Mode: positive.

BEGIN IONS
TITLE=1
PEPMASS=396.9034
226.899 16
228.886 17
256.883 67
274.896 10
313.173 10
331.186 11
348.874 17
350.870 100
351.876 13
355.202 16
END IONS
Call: Likely inorganic or metal-containing ion. Confidence 0.65. Observed at 766 s.

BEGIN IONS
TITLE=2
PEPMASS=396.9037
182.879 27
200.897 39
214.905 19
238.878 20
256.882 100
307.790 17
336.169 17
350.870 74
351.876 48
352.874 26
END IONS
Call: Likely inorganic or metal-containing ion. Confidence 0.65. Observed at 767 s.

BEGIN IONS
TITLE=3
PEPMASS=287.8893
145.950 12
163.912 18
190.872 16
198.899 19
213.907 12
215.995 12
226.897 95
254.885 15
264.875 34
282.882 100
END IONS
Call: Likely inorganic or metal-containing ion. Confidence 0.65. Observed at 767 s.

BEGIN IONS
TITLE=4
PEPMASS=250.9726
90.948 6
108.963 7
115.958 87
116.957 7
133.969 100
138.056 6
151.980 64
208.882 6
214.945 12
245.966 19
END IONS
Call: Likely inorganic or metal-containing ion. Confidence 0.80. Observed at 768 s.

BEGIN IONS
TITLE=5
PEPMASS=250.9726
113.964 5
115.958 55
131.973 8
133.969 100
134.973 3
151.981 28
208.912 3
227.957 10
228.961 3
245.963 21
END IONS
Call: Likely inorganic or metal-containing ion. Confidence 0.80. Observed at 769 s.

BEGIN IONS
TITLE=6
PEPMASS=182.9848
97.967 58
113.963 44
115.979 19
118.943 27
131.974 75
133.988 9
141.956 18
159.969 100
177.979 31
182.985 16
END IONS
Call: Likely inorganic or metal-containing ion. Confidence 0.80. Observed at 770 s.

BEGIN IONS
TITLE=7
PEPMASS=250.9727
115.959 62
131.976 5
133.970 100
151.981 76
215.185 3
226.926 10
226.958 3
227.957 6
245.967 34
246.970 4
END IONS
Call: Likely inorganic or metal-containing ion. Confidence 0.80. Observed at 771 s.

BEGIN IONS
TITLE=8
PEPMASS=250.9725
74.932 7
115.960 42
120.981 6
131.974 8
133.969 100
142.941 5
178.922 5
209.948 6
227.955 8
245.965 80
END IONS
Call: Likely inorganic or metal-containing ion. Confidence 0.80. Observed at 772 s.

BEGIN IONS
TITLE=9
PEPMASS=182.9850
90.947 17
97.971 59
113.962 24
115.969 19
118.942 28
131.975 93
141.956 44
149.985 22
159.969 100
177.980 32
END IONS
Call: Likely inorganic or metal-containing ion. Confidence 0.80. Observed at 772 s.

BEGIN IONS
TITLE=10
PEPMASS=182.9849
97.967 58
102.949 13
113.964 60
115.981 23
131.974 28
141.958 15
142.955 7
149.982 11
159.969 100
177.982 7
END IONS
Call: Likely inorganic or metal-containing ion. Confidence 0.80. Observed at 773 s.

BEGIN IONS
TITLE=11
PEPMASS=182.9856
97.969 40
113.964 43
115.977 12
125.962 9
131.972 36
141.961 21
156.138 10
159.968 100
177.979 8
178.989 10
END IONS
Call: Likely inorganic or metal-containing ion. Confidence 0.80. Observed at 774 s.

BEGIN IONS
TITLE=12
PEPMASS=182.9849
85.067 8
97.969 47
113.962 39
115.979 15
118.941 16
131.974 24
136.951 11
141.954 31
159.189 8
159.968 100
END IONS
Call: Likely inorganic or metal-containing ion. Confidence 0.80. Observed at 774 s.

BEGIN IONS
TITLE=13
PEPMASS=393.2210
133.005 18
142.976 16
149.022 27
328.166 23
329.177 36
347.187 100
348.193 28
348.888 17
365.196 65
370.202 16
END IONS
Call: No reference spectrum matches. No formula scored well. Observed at 775 s.

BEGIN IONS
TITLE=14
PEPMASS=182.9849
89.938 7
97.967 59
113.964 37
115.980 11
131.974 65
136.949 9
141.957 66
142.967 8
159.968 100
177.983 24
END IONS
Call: Likely inorganic or metal-containing ion. Confidence 0.80. Observed at 775 s.

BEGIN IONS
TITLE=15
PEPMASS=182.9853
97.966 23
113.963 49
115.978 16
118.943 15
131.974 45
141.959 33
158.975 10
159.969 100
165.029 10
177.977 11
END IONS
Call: Likely inorganic or metal-containing ion. Confidence 0.80. Observed at 777 s.

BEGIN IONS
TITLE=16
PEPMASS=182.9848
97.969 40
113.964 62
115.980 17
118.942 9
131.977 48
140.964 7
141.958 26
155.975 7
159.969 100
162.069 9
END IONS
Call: Likely inorganic or metal-containing ion. Confidence 0.80. Observed at 779 s.

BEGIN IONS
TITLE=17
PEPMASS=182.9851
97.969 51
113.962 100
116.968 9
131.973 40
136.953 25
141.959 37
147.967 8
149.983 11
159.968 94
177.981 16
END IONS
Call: Likely inorganic or metal-containing ion. Confidence 0.80. Observed at 779 s.

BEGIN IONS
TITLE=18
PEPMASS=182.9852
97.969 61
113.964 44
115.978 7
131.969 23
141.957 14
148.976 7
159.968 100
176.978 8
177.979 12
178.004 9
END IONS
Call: Likely inorganic or metal-containing ion. Confidence 0.80. Observed at 780 s.

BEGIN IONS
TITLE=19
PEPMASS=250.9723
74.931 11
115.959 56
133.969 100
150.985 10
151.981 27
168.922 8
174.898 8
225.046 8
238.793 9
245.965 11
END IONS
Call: Likely inorganic or metal-containing ion. Confidence 0.80. Observed at 781 s.

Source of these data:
Organism: Homo sapiens
Mass spectrometer: maXis
Material: feces (swab extract)
Extract: 90% ethanol
Method: RP C18 LC-MS/MS positive, maXis qTOF
Dataset: AMG 500 antibiotics 09222016
